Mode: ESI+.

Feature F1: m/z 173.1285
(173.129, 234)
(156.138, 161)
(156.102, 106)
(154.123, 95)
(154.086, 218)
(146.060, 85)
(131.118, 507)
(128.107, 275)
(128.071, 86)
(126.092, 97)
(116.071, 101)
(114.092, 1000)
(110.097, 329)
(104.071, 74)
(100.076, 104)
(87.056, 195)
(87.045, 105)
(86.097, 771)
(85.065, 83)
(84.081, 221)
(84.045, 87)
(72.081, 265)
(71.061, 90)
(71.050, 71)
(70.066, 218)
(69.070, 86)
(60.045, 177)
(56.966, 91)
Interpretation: The ion is C8H17N2O2+. This scan alone may not settle the call. (p = 0.94). RT = 0.5 min.
Peak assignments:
  173.129: precursor
  156.102: C8H14NO2+ (loss of NH3)
  131.118: C6H15N2O+ (loss of C2H2O)
  128.107: C7H14NO+ (loss of CH3NO)
  128.071: C6H10NO2+ (loss of C2H7N)
  126.092: C7H12NO+ (loss of CH5NO)
  116.071: C5H10NO2+ (loss of C3H7N)
  114.092: C6H12NO+ (loss of C2H5NO)
  110.097: C7H12N+ (loss of CH5NO2)
  104.071: C4H10NO2+ (loss of C4H7N)
  100.076: C5H10NO+ (loss of C3H7NO)
  87.056: C3H7N2O+ (loss of C5H10O)
  87.045: C4H7O2+ (loss of C4H10N2)
  86.097: C5H12N+ (loss of C3H5NO2)
  85.065: C5H9O+ (loss of C3H8N2O)
  84.081: C5H10N+ (loss of C3H7NO2)
  84.045: C4H6NO+ (loss of C4H11NO)
  72.081: C4H10N+
  71.061: C3H7N2+
  71.050: C4H7O+
  70.066: C4H8N+
  69.070: C5H9+
  60.045: C2H6NO+

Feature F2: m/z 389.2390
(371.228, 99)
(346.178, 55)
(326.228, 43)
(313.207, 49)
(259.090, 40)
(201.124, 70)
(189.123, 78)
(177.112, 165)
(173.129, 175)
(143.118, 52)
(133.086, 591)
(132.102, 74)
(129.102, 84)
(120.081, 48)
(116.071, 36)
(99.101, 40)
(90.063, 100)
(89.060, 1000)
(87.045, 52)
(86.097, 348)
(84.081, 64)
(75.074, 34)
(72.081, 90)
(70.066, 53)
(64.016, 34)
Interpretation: C17H33N4O6+; most likely C17H32N4O6 as [M+H]+. No structure assigned. Likely class: Polypeptides. This scan alone may not settle the call. (p = 0.89). RT = 2.5 min.
Ranked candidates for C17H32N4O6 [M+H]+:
  10% CC(C)CC(NC(=O)C(N)CO)C(=O)NC(CC(C)C)C(=O)NCC(=O)O (in silico)
  90% not listed
Peak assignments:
  313.207: C11H29N4O6+ (loss of C6H4)
  201.124: C9H17N2O3+
  189.123: C8H17N2O3+
  177.112: C8H17O4+
  173.129: C8H17N2O2+
  143.118: C7H15N2O+
  133.086: C6H13O3+
  132.102: C6H14NO2+
  129.102: C6H13N2O+
  120.081: C8H10N+
  89.060: C4H9O2+
  87.045: C4H7O2+
  86.097: C5H12N+
  84.081: C5H10N+
  72.081: C4H10N+
  70.066: C4H8N+

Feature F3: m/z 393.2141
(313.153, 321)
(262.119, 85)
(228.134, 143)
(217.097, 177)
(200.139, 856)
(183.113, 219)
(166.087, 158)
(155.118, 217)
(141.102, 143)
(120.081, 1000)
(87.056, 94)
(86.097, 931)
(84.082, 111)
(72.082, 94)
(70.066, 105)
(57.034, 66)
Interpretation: Tentatively Asn-Ile-Phe, CCC(C)C(NC(=O)C(N)CC(N)=O)C(=O)NC(Cc1ccccc1)C(=O)O or a related isomer (C19H28N4O5, [M+H]+). Likely class: Polypeptides. (p = 0.52). RT = 3.0 min.
Ranked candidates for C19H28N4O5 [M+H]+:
  9% Asn-Ile-Phe, CCC(C)C(NC(=O)C(N)CC(N)=O)C(=O)NC(Cc1ccccc1)C(=O)O
  8% Asn-Leu-Phe, CC(C)CC(NC(=O)C(N)CC(N)=O)C(=O)NC(Cc1ccccc1)C(=O)O
  83% not listed
Peak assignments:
  262.119: C13H16N3O3+
  228.134: C10H18N3O3+
  217.097: C12H13N2O2+
  200.139: C9H18N3O2+
  183.113: C9H15N2O2+
  166.087: C9H12NO2+
  155.118: C8H15N2O+
  141.102: C7H13N2O+
  120.081: C8H10N+
  87.056: C3H7N2O+
  86.097: C5H12N+
  84.082: C5H10N+
  72.082: C4H10N+
  70.066: C4H8N+
  57.034: C3H5O+

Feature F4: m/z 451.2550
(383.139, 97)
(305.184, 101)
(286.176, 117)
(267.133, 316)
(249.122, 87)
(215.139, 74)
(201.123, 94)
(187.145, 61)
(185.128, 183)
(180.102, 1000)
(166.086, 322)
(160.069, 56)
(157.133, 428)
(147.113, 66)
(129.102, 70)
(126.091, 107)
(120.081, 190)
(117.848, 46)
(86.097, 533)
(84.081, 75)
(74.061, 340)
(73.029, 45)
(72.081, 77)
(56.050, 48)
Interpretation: C22H35N4O6+; most likely C22H34N4O6 as [M+H]+. No structure assigned. (p = 0.80). RT = 3.1 min.
Peak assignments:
  286.176: C13H24N3O4+
  215.139: C10H19N2O3+
  201.123: C9H17N2O3+
  187.145: C9H19N2O2+
  185.128: C9H17N2O2+
  180.102: C10H14NO2+
  166.086: C9H12NO2+
  157.133: C8H17N2O+
  147.113: C6H15N2O2+
  129.102: C6H13N2O+
  126.091: C7H12NO+
  120.081: C8H10N+
  86.097: C5H12N+
  84.081: C5H10N+
  74.061: C3H8NO+
  73.029: C3H5O2+
  72.081: C4H10N+
  56.050: C3H6N+

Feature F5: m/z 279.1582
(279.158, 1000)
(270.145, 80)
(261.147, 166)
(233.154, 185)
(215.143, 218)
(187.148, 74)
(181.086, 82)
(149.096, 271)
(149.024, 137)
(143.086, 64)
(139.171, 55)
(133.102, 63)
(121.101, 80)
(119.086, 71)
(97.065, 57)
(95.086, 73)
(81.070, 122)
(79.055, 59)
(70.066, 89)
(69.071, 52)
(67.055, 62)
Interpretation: Mass differences fit H2O to 261.147, CH2O2 to 233.154, CH2O2 + H2O to 215.143, C6H10O4 to 133.102. Fragments with one fitting formula: 149.096 C10H13O+, 143.086 C11H11+, 133.102 C10H13+, 121.101 C9H13+, 119.086 C9H11+, 97.065 C6H9O+, 95.086 C7H11+, 81.070 C6H9+, 70.066 C4H8N+, 69.071 C5H9+, 67.055 C5H7+. Possible markers: 70.066 (proline immonium). RT = 3.7 min

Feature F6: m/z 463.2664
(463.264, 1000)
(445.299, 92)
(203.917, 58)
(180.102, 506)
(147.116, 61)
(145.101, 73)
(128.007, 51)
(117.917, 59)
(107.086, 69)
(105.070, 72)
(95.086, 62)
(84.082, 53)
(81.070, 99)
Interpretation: Fragments with one fitting formula: 145.101 C11H13+, 107.086 C8H11+, 105.070 C8H9+, 95.086 C7H11+, 81.070 C6H9+. RT = 3.8 min

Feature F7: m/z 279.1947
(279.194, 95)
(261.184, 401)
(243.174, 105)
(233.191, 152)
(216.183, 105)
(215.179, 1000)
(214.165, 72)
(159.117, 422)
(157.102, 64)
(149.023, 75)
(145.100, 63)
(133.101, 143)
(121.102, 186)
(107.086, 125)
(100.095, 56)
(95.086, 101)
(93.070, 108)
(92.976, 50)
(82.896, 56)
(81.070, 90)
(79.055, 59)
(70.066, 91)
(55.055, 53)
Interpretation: C17H27O3+; most likely C17H26O3 as [M+H]+. No structure assigned. (p = 0.73). RT = 3.9 min.
Peak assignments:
  279.194: precursor
  243.174: C17H23O+ (loss of 2 H2O)
  233.191: C16H25O+ (loss of CH2O2)
  215.179: C16H23+ (loss of CH2O2 + H2O)
  159.117: C12H15+
  133.101: C10H13+
  121.102: C9H13+
  107.086: C8H11+
  95.086: C7H11+
  93.070: C7H9+
  81.070: C6H9+
  79.055: C6H7+
  55.055: C4H7+

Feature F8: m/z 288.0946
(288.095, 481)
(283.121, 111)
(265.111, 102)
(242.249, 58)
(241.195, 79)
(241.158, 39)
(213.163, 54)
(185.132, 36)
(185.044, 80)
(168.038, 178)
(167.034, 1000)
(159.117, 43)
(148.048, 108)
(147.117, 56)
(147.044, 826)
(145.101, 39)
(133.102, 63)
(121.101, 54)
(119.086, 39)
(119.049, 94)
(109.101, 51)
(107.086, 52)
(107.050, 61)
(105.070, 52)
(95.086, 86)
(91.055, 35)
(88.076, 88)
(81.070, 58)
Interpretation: [M+H]+ of C16H14O5; best candidate, uncertain: Sakuranetin, COc1cc(O)c2c(c1)OC(c1ccc(O)cc1)CC2=O. What was isolated is the M+1 isotope of that ion. (p = 0.67). RT = 5.0 min

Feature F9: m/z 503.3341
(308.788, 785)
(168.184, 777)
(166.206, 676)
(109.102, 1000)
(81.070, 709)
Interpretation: Ion formula probably C28H48NaO6+. This scan alone may not settle the call. RT = 5.1 min

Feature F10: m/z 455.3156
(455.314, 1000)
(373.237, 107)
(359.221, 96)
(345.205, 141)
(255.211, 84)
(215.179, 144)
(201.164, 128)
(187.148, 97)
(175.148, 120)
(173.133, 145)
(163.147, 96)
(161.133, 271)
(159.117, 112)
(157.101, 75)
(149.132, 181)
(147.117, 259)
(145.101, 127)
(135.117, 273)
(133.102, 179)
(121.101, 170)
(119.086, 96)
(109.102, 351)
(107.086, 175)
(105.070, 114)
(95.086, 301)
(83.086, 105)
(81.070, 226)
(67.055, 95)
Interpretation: The ion is C29H43O4+. This scan alone may not settle the call. (p = 0.95). RT = 6.0 min.
Peak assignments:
  455.314: precursor
  373.237: C23H33O4+ (loss of C6H10)
  345.205: C21H29O4+
  255.211: C19H27+
  215.179: C16H23+
  201.164: C15H21+
  187.148: C14H19+
  175.148: C13H19+
  173.133: C13H17+
  163.147: C12H19+
  161.133: C12H17+
  159.117: C12H15+
  157.101: C12H13+
  149.132: C11H17+
  147.117: C11H15+
  145.101: C11H13+
  135.117: C10H15+
  133.102: C10H13+
  121.101: C9H13+
  119.086: C9H11+
  109.102: C8H13+
  107.086: C8H11+
  105.070: C8H9+
  95.086: C7H11+
  83.086: C6H11+
  81.070: C6H9+
  67.055: C5H7+

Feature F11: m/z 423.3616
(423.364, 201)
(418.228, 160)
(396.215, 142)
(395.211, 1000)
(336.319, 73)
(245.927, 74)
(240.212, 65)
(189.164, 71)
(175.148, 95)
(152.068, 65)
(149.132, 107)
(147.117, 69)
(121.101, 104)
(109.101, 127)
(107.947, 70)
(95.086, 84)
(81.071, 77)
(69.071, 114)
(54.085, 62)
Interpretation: Ion formula probably C30H47O+. The call may need more than this one scan. Some main peaks are unassigned, so the spectrum may be mixed. RT = 7.5 min

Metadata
Organism: Rattus norvegicus
MS platform: Q Exactive
Latitude and longitude as deposited: 42.06 N, 87.67 W
Method: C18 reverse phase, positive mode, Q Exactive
Treatment: control diet
Material: feces
Extract: methanol-water methanol-water (1:1)
Strain: Sprague Dawley
Time: time point 2
Title: ONR Primary - Stool and Plasma
Repository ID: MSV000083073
